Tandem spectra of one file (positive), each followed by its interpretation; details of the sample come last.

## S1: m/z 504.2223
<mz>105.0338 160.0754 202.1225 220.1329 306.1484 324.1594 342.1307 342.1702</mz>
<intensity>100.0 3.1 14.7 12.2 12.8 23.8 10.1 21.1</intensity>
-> C26H34NO9+; most likely C26H33NO9 as [M+H]+. No structure assigned. Retention time: 4.7 min.
Fragment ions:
105.0338: C7H5O+
202.1225: C13H16NO+
220.1329: C13H18NO2+
306.1484: C20H20NO2+
324.1594: C20H22NO3+
342.1307: C16H22O8+•
342.1702: C20H24NO4+

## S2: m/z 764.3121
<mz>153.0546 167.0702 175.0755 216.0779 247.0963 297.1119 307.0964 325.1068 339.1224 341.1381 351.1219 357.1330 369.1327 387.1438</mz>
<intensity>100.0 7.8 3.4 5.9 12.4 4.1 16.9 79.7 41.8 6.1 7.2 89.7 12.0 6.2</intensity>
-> Tentatively COc1cc(C(O)C(CO)Oc2c(OC)cc(C3Oc4c(OC)cc(C=CCO)cc4C3COC3OC(CO)C(O)C(O)C3O)cc2OC)ccc1O or a related isomer (C37H46O16, [M+NH4]+). Likely class: 2-arylbenzofuran flavonoids. Retention time: 4.7 min.
Candidates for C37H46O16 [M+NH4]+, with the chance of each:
COc1cc(C(O)C(CO)Oc2c(OC)cc(C3Oc4c(OC)cc(C=CCO)cc4C3COC3OC(CO)C(O)C(O)C3O)cc2OC)ccc1O 0.13
COc1cc(C(O)C(CO)Oc2c(OC)cc(C3Oc4c(OC)cc(C=CCO)cc4C3CO)cc2OC)ccc1OC1OC(CO)C(O)C(O)C1O (in silico) 0.03
other 0.84
Fragment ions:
153.0546: C8H9O3+
167.0702: C9H11O3+
247.0963: C14H15O4+
297.1119: C18H17O4+
307.0964: C19H15O4+
325.1068: C19H17O5+
339.1224: C20H19O5+
341.1381: C20H21O5+
351.1219: C21H19O5+
357.1330: C20H21O6+
369.1327: C21H21O6+
387.1438: C21H23O7+

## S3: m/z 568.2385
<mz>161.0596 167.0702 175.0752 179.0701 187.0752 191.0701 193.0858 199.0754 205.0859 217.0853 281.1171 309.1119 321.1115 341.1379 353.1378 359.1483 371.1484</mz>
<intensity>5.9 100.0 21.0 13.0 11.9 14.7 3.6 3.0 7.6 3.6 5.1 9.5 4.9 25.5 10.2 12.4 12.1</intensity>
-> Tentatively Scorzonoside, COc1cc(C2Oc3c(OC)cc(C=CCO)cc3C2CO)cc(OC)c1OC1OC(CO)C(O)C(O)C1O or a related isomer (C27H34O12, [M+NH4]+). Retention time: 4.4 min.
Candidates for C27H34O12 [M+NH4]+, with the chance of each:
Scorzonoside, COc1cc(C2Oc3c(OC)cc(C=CCO)cc3C2CO)cc(OC)c1OC1OC(CO)C(O)C(O)C1O 0.13
COc1cc(C2Oc3c(OC)cc(C=CCO)cc3C2COC2OC(CO)C(O)C(O)C2O)cc(OC)c1O 0.04
other 0.83
Fragment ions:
161.0596: C10H9O2+
167.0702: C9H11O3+
175.0752: C11H11O2+
179.0701: C10H11O3+
187.0752: C12H11O2+
191.0701: C11H11O3+
205.0859: C12H13O3+
281.1171: C18H17O3+
309.1119: C19H17O4+
341.1379: C20H21O5+
359.1483: C20H23O6+
371.1484: C21H23O6+

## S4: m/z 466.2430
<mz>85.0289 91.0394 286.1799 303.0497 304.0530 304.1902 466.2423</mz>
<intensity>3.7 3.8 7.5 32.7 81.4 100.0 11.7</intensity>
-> The ion is C24H36NO8+. This scan alone may not settle the call. Much of the strong signal is not assigned to this ion. Retention time: 4.5 min.

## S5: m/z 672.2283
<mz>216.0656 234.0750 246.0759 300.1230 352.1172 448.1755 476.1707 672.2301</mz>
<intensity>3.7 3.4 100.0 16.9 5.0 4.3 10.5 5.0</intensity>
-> Formula candidates: C33H38NO14+ 0.56. Under C33H38NO14+: fragment formulas: 476.1707 C27H26NO7+, 448.1755 C26H26NO6+, 352.1172 C20H18NO5+, 300.1230 C17H18NO4+, 246.0759 C13H12NO4+. Retention time: 4.7 min.

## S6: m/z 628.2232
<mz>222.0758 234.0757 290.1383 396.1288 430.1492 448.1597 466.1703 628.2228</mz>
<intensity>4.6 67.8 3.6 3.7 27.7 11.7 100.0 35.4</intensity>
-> C28H38NO15+; most likely C28H37NO15 as [M+H]+. No structure assigned. Retention time: 4.6 min.
Fragment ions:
222.0758: C11H12NO4+
234.0757: C12H12NO4+
430.1492: C22H24NO8+
448.1597: C22H26NO9+
466.1703: C22H28NO10+
628.2228: precursor

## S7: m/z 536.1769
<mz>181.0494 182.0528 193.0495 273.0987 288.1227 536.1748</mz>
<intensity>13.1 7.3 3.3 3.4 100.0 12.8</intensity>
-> Ion formula probably C23H31NNaO12+. This ion alone may not settle the call. Retention time: 4.7 min.
Fragment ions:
181.0494: C9H9O4+
288.1227: C16H18NO4+
536.1748: precursor

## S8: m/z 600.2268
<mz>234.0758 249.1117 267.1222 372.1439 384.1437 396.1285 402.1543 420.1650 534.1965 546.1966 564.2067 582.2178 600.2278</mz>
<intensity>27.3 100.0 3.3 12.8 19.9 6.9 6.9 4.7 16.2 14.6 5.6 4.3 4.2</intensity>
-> Ion formula probably C27H38NO14+. Retention time: 4.5 min.
Fragment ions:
234.0758: C12H12NO4+
249.1117: C14H17O4+
372.1439: C20H22NO6+
396.1285: C18H22NO9+
402.1543: C21H24NO7+
420.1650: C21H26NO8+
534.1965: C26H32NO11+
546.1966: C27H32NO11+
564.2067: C27H34NO12+
582.2178: C27H36NO13+
600.2278: precursor

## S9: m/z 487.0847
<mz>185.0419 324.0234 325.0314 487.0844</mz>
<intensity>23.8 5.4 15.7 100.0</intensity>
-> Tentatively Hyperoside, O=c1c(OC2OC(CO)C(O)C(O)C2O)c(-c2ccc(O)c(O)c2)oc2cc(O)cc(O)c12 or a related isomer (C21H20O12, [M+Na]+). Retention time: 4.5 min.
Candidates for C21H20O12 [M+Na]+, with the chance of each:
Hyperoside, O=c1c(OC2OC(CO)C(O)C(O)C2O)c(-c2ccc(O)c(O)c2)oc2cc(O)cc(O)c12 0.65
Isoquercitroside, O=c1c(OC2OC(C(O)CO)C(O)C2O)c(-c2ccc(O)c(O)c2)oc2cc(O)cc(O)c12 0.08
other 0.27
Fragment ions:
185.0419: C6H10NaO5+
324.0234: C15H9NaO7+•
325.0314: C15H10NaO7+
487.0844: precursor

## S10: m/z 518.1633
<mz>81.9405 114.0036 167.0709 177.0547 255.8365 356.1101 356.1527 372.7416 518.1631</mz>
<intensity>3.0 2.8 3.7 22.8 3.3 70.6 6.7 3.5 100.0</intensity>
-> Ion formula probably C23H29NNaO11+. This ion alone may not settle the call. Retention time: 4.3 min.
Fragment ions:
167.0709: C9H11O3+
177.0547: C10H9O3+
356.1101: C17H19NNaO6+
518.1631: precursor

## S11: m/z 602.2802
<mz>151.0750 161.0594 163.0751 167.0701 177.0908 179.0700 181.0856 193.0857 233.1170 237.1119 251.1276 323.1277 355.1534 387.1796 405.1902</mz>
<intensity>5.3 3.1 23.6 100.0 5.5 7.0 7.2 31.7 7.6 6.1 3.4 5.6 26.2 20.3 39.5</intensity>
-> Tentatively COc1cc(CC(CO)C(COC2OC(CO)C(O)C(O)C2O)Cc2cc(OC)c(O)c(OC)c2)cc(OC)c1O or a related isomer (C28H40O13, [M+NH4]+). Likely class: Lignan glycosides. Retention time: 4.1 min.
Candidates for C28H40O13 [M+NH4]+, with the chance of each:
COc1cc(CC(CO)C(COC2OC(CO)C(O)C(O)C2O)Cc2cc(OC)c(O)c(OC)c2)cc(OC)c1O 0.23
COCC(Cc1cc(OC)c(O)c(OC)c1)C(COC1OC(CO)C(O)C(O)C1O)Cc1cc(O)c(O)c(OC)c1 0.04
COc1cc(CC(CO)C(CO)Cc2cc(OC)c(OC3OC(CO)C(O)C(O)C3O)c(OC)c2)cc(OC)c1O 0.03
other 0.70
Fragment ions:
151.0750: C9H11O2+
163.0751: C10H11O2+
167.0701: C9H11O3+
177.0908: C11H13O2+
179.0700: C10H11O3+
181.0856: C10H13O3+
193.0857: C11H13O3+
233.1170: C14H17O3+
237.1119: C13H17O4+
323.1277: C20H19O4+
405.1902: C22H29O7+

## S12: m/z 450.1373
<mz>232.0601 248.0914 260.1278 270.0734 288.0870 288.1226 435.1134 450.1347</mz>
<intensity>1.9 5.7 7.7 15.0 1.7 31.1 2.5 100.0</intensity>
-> Formula candidates: C19H25NNaO10+ 0.72. The first would be C19H25NO10 as [M+Na]+. Under C19H25NNaO10+: fragments: 288.1226 C16H18NO4+, 288.0870 C15H14NO5+, 270.0734 C13H13NNaO4+, 260.1278 C15H18NO3+, 248.0914 C13H14NO4+, 232.0601 C12H10NO4+. Neutral losses: C6H12O6 to 270.0734. Retention time: 4.4 min.

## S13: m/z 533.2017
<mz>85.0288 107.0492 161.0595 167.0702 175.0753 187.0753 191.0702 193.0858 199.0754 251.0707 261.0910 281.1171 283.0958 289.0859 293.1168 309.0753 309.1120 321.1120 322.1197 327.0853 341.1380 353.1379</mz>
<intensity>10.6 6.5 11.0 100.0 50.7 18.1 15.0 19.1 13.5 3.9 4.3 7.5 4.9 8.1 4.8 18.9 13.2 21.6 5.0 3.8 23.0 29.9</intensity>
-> Tentatively COc1cc(C2Oc3c(OC)cc(C=CCO)cc3C2COC2OC(CO)C(O)C(O)C2O)cc(OC)c1O or a related isomer (C27H34O12, [M+H-H2O]+). Retention time: 4.7 min.
Fragment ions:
85.0288: C4H5O2+
107.0492: C7H7O+
161.0595: C10H9O2+
167.0702: C9H11O3+
175.0753: C11H11O2+
187.0753: C12H11O2+
191.0702: C11H11O3+
193.0858: C11H13O3+
199.0754: C13H11O2+
261.0910: C18H13O2+
281.1171: C18H17O3+
283.0958: C17H15O4+
289.0859: C19H13O3+
293.1168: C19H17O3+
309.0753: C18H13O5+
309.1120: C19H17O4+
321.1120: C20H17O4+
341.1380: C20H21O5+
353.1379: C21H21O5+

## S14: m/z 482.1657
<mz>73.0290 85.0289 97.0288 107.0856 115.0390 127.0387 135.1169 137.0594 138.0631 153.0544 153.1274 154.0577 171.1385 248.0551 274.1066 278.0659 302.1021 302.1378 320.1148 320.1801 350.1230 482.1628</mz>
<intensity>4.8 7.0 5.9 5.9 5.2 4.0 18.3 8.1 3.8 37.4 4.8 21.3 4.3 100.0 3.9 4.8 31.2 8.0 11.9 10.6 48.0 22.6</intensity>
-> Ion formula probably C22H28NO11+. Retention time: 4.3 min.
Fragment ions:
73.0290: C3H5O2+
85.0289: C4H5O2+
97.0288: C5H5O2+
107.0856: C8H11+
115.0390: C5H7O3+
135.1169: C10H15+
137.0594: C8H9O2+
153.0544: C8H9O3+
153.1274: C10H17O+
171.1385: C10H19O2+
248.0551: C12H10NO5+
278.0659: C13H12NO6+
302.1021: C16H16NO5+
302.1378: C17H20NO4+
350.1230: C17H20NO7+
482.1628: precursor

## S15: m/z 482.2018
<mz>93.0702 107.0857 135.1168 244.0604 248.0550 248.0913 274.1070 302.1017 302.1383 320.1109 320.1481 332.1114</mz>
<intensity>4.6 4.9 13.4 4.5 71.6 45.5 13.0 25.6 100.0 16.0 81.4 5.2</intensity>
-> Formula candidates: C23H32NO10+ 0.83. Under C23H32NO10+: peaks explained: 332.1114 C17H18NO6+, 320.1481 C17H22NO5+, 302.1383 C17H20NO4+, 302.1017 C16H16NO5+, 274.1070 C15H16NO4+, 248.0913 C13H14NO4+, 248.0550 C12H10NO5+, 244.0604 C13H10NO4+, 135.1168 C10H15+, 107.0857 C8H11+, 93.0702 C7H9+. Neutral losses: C6H10O5 to 320.1481, C6H12O6 to 302.1383. Retention time: 4.2 min.

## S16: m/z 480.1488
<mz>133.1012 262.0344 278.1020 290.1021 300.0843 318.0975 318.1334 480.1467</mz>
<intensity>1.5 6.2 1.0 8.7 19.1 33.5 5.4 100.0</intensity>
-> Formula candidates: C22H26NO11+ 0.61. Under C22H26NO11+: assigned ions: 318.1334 C17H20NO5+, 318.0975 C16H16NO6+, 290.1021 C15H16NO5+, 262.0344 C12H8NO6+, 133.1012 C10H13+. Neutral losses: C6H10O5 to 318.0975, C6H12O6 to 300.0843. Retention time: 4.2 min.

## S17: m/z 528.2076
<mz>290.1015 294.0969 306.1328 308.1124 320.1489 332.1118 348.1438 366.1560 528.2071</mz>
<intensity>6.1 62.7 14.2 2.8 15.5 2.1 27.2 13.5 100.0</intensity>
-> Ion formula probably C24H34NO12+. This ion alone may not settle the call. Retention time: 4.3 min.
Fragment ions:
290.1015: C15H16NO5+
294.0969: C14H16NO6+
306.1328: C16H20NO5+
308.1124: C15H18NO6+
320.1489: C17H22NO5+
348.1438: C18H22NO6+
366.1560: C18H24NO7+
528.2071: precursor

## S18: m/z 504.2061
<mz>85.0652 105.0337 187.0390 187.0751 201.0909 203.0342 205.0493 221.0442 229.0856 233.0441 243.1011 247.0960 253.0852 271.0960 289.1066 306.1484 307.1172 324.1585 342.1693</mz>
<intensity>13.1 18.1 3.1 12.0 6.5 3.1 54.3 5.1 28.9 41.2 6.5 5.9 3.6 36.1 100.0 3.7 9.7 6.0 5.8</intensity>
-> C22H34NO12+; most likely C22H30O12 as [M+NH4]+. No structure assigned. Retention time: 4.6 min.
Fragment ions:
85.0652: C5H9O+
105.0337: C7H5O+
187.0751: C12H11O2+
201.0909: C13H13O2+
205.0493: C11H9O4+
221.0442: C11H9O5+
229.0856: C14H13O3+
233.0441: C12H9O5+
243.1011: C15H15O3+
247.0960: C14H15O4+
271.0960: C16H15O4+
307.1172: C16H19O6+
324.1585: C20H22NO3+
342.1693: C20H24NO4+

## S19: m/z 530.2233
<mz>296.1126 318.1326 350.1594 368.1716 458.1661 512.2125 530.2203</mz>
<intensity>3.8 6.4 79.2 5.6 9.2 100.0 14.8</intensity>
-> Ion formula probably C24H36NO12+. Retention time: 4.3 min.
Fragment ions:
318.1326: C17H20NO5+
350.1594: C18H24NO6+
368.1716: C18H26NO7+
458.1661: C20H28NO11+
512.2125: C24H34NO11+
530.2203: precursor

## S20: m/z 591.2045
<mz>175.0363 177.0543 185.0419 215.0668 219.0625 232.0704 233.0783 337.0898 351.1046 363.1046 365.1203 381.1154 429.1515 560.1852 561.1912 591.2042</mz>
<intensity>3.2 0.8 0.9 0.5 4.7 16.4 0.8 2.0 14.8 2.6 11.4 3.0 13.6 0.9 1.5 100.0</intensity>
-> Tentatively Citrusin B, COc1cc(C(O)C(CO)Oc2c(OC)cc(C=CCO)cc2OC)ccc1OC1OC(CO)C(O)C(O)C1O or a related isomer (C27H36O13, [M+Na]+). Retention time: 4.3 min.
Candidates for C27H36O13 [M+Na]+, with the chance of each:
Citrusin B, COc1cc(C(O)C(CO)Oc2c(OC)cc(C=CCO)cc2OC)ccc1OC1OC(CO)C(O)C(O)C1O 0.61
other 0.39
Fragment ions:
175.0363: C8H8NaO3+
177.0543: C10H9O3+
185.0419: C6H10NaO5+
219.0625: C10H12NaO4+
232.0704: C11H13NaO4+•
233.0783: C11H14NaO4+
337.0898: C14H18NaO8+
351.1046: C15H20NaO8+
363.1046: C16H20NaO8+
365.1203: C16H22NaO8+
381.1154: C16H22NaO9+
429.1515: C21H26NaO8+
591.2042: precursor

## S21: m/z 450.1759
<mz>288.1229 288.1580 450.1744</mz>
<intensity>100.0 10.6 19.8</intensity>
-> Ion formula probably C22H28NO9+. Retention time: 4.3 min.
Fragment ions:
288.1229: C16H18NO4+
288.1580: C17H22NO3+
450.1744: precursor

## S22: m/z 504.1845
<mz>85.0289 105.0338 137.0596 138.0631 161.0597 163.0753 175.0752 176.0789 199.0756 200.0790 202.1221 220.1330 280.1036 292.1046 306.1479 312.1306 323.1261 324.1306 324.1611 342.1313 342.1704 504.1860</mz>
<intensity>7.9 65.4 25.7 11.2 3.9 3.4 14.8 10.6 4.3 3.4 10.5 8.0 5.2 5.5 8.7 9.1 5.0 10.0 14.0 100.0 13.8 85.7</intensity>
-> C23H31NNaO10+; most likely C23H31NO10 as [M+Na]+. No structure assigned. This scan alone may not settle the call. Retention time: 4.7 min.
Fragment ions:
85.0289: C4H5O2+
105.0338: C7H5O+
137.0596: C8H9O2+
175.0752: C11H11O2+
199.0756: C13H11O2+
202.1221: C13H16NO+
220.1330: C13H18NO2+
280.1036: C10H18NO8+
312.1306: C11H22NO9+
323.1261: C18H20NaO4+
324.1306: C12H22NO9+
324.1611: C20H22NO3+
342.1313: C17H21NNaO5+
342.1704: C20H24NO4+
504.1860: precursor

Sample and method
Source: Ptelea trifoliata
Mass spectrometer: Orbitrap Fusion
Setting: botanical garden, adult live plants
Material: flower
Study: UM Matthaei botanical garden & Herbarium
